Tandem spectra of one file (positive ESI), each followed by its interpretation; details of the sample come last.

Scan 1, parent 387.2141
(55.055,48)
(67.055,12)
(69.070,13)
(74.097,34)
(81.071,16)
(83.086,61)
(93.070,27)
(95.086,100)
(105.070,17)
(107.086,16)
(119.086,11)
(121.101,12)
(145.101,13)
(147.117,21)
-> Best ion formula, uncertain: C21H32NaO5+. Estimated probability 0.86. Observed at 9.5 min.
Peak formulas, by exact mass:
- 147.117 C11H15+
- 145.101 C11H13+
- 121.101 C9H13+
- 119.086 C9H11+
- 107.086 C8H11+
- 105.070 C8H9+
- 95.086 C7H11+
- 93.070 C7H9+
- 83.086 C6H11+
- 81.071 C6H9+
- 69.070 C5H9+
- 67.055 C5H7+
- 55.055 C4H7+

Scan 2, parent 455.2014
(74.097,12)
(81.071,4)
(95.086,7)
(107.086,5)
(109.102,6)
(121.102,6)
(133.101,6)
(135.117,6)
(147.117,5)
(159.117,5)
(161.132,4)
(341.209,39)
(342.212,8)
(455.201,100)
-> Fragments with one fitting formula: 159.117 C12H15+, 147.117 C11H15+, 135.117 C10H15+, 133.101 C10H13+, 121.102 C9H13+, 109.102 C8H13+, 107.086 C8H11+, 95.086 C7H11+. Formula: undetermined. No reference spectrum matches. Observed at 9.5 min.

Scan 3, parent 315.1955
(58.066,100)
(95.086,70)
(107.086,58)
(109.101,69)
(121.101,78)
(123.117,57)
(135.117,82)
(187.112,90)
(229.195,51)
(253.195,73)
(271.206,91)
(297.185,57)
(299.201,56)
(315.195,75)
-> Composition C20H27O3+; not identified further. Estimated probability 0.96. Observed at 9.5 min.
Structure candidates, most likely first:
- CC(C)c1ccc2c(c1)C(=O)CC1C(C)(C(=O)O)CCCC21C as [M+H]+ (0.08)
- CC(C)c1ccc2c(c1)C(OO)CC1C(C)(C(=O)O)CCCC21C as [M+H-H2O]+ (0.08)
- 12-Oxograndiflorenic acid, C=C1CC23CCC4C(C)(C(=O)O)CCCC4(C)C2=CC(=O)C1C3 as [M+H]+ (0.05)
- not listed (0.79)
Peak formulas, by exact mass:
- 315.195 C20H27O3+ precursor
- 297.185 C20H25O2+ loss of H2O
- 271.206 C19H27O+ loss of CO2
- 253.195 C19H25+ loss of CH2O3
- 229.195 C17H25+ loss of C3H2O3
- 187.112 C13H15O+ loss of C7H12O2
- 135.117 C10H15+ loss of C10H12O3
- 123.117 C9H15+ loss of C11H12O3
- 121.101 C9H13+ loss of C11H14O3
- 109.101 C8H13+
- 107.086 C8H11+
- 95.086 C7H11+

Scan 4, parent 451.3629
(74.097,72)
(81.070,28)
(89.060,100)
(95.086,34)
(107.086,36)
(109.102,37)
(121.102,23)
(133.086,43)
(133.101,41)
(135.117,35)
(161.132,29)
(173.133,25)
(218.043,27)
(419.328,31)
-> [M+H]+ of C24H50O7; a weak lead is Hexaethylene glycol monododecyl ether, CCCCCCCCCCCCOCCOCCOCCOCCOCCOCCO or something close to it. Likely class: Organooxygen compounds. This scan alone may not settle the call. Estimated probability 0.57. Observed at 9.6 min.
Structure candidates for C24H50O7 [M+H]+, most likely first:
- Hexaethylene glycol monododecyl ether, CCCCCCCCCCCCOCCOCCOCCOCCOCCOCCO (0.57)
- not listed (0.43)
Peak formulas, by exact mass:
- 173.133 C13H17+
- 161.132 C12H17+
- 135.117 C10H15+
- 133.101 C10H13+
- 121.102 C9H13+
- 109.102 C8H13+
- 107.086 C8H11+
- 95.086 C7H11+
- 81.070 C6H9+

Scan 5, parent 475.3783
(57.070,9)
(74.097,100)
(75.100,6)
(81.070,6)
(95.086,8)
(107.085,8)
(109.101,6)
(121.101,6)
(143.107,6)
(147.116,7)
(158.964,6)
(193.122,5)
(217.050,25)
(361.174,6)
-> Composition C30H51O4+; not identified further. This scan alone may not settle the call. Much of the strong signal is not assigned to this ion. Observed at 9.5 min.

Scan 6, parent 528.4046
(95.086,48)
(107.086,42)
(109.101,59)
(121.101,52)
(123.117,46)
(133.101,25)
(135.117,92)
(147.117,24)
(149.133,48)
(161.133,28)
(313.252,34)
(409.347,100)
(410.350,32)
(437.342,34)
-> Best ion formula, uncertain: C33H54NO4+. Estimated probability 0.69. Observed at 9.6 min.
Peak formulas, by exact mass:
- 437.342 C30H45O2+ loss of C3H9NO2
- 409.347 C29H45O+ loss of C4H9NO3
- 313.252 C22H33O+
- 161.133 C12H17+
- 149.133 C11H17+
- 147.117 C11H15+
- 135.117 C10H15+
- 133.101 C10H13+
- 123.117 C9H15+
- 121.101 C9H13+
- 109.101 C8H13+
- 107.086 C8H11+
- 95.086 C7H11+

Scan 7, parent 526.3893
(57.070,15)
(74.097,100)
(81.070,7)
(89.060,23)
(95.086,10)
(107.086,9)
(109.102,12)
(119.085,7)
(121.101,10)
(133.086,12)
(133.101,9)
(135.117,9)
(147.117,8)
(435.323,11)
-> Best ion formula, uncertain: C33H52NO4+. Estimated probability 0.63. Observed at 9.5 min.
Peak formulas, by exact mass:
- 147.117 C11H15+
- 135.117 C10H15+
- 133.101 C10H13+
- 121.101 C9H13+
- 119.085 C9H11+
- 109.102 C8H13+
- 107.086 C8H11+
- 95.086 C7H11+
- 81.070 C6H9+
- 57.070 C4H9+

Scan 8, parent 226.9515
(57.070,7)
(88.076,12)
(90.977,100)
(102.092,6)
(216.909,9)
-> Likely inorganic or metal-containing ion. Estimated probability 0.80. Observed at 9.6 min.

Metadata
Source given for the study: environmental samples
Mass spectrometer: Q Exactive HF
Preparation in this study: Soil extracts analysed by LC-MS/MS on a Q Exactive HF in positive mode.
Setting: forest
Material: forest soil
Method: positive mode LC-MS/MS, Q Exactive HF
Project: Tuebingen Forest Soil Meta-Metabolome
